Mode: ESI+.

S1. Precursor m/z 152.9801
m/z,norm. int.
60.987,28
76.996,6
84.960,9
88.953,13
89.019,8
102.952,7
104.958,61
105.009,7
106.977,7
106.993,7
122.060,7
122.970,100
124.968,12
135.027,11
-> Reads as inorganic or metal-containing ion. Confidence 0.80. Observed at 19.8 min.

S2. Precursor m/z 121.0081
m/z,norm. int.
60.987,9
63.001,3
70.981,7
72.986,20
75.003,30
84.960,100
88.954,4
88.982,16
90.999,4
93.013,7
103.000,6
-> Reads as inorganic or metal-containing ion. Confidence 0.80. Observed at 19.7 min.

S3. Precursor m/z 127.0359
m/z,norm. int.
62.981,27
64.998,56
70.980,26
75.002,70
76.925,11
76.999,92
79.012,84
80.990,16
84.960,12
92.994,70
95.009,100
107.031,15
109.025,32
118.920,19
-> Reads as magnesium adduct ion (MgC3H7N2O2+). Confidence 0.71. Observed at 19.6 min.

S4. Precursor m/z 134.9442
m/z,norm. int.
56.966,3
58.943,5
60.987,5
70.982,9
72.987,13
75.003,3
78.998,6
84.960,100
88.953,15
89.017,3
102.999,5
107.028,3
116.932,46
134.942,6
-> Reads as inorganic or metal-containing ion. Confidence 0.80. Observed at 19.6 min.

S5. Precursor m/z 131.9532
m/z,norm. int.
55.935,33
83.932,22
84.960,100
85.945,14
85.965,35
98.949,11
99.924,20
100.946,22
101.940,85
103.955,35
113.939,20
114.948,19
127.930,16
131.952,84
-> Reads as inorganic or metal-containing ion. Confidence 0.80. Observed at 19.6 min.

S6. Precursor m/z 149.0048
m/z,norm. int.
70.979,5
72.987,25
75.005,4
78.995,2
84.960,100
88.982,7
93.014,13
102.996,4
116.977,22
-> Reads as inorganic or metal-containing ion. Confidence 0.80. Observed at 19.7 min.

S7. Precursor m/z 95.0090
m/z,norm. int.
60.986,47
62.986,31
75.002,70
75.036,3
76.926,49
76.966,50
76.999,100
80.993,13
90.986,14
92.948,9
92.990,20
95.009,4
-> Mass differences fit H2O to 76.999, HF to 75.002. No confident formula. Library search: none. Observed at 19.8 min.

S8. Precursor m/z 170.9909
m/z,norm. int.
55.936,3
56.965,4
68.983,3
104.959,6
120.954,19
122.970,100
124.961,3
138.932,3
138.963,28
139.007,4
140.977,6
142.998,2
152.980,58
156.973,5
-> Reads as inorganic or metal-containing ion. Confidence 0.80. Observed at 19.9 min.

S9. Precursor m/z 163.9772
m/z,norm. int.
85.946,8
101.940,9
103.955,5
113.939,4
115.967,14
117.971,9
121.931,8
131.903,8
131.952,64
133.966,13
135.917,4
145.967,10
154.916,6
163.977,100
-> Reads as inorganic or metal-containing ion. Confidence 0.80. Observed at 19.8 min.

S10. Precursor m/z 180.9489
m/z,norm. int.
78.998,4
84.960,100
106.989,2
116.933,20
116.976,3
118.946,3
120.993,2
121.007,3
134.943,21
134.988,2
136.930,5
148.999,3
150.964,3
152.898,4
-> Reads as inorganic or metal-containing ion. Confidence 0.80. Observed at 19.6 min.

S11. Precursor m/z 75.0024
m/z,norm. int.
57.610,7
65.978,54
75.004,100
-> Reads as inorganic or metal-containing ion. This scan alone may not settle the call. Confidence 0.78. Observed at 19.9 min.

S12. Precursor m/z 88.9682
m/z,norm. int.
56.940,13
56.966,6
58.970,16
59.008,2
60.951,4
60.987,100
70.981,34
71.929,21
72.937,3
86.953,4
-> Reads as inorganic or metal-containing ion. Confidence 0.80. Observed at 19.7 min.

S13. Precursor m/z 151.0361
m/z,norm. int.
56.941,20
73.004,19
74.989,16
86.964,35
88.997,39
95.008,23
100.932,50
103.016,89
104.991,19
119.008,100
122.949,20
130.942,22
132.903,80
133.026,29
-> Mass differences fit H2O to 133.026, CH4O to 119.008. No confident formula. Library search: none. Observed at 19.6 min.

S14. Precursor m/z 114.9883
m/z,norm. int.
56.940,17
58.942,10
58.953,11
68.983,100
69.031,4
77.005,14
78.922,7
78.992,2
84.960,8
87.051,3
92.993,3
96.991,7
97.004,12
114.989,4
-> Reads as inorganic or metal-containing ion. Confidence 0.80. Observed at 19.7 min.

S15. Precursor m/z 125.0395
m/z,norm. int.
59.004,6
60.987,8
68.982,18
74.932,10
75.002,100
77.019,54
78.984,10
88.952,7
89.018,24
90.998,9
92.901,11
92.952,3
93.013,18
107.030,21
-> Reads as aluminium adduct ion (AlC2H10O4+). Confidence 0.68. Observed at 19.8 min.

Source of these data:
Sample origin: Mus musculus
Acquired on: 6545 Q-TOF LC/MS
Treatment: IL-10 engineered extracellular vesicles
Latitude and longitude as deposited: 40.00 N, 83.02 W
Health: ARDS (acute respiratory distress syndrome)
Material: bronchoalveolar lavage fluid
Extract: chloroform-methanol-water (1:3:1)
Study: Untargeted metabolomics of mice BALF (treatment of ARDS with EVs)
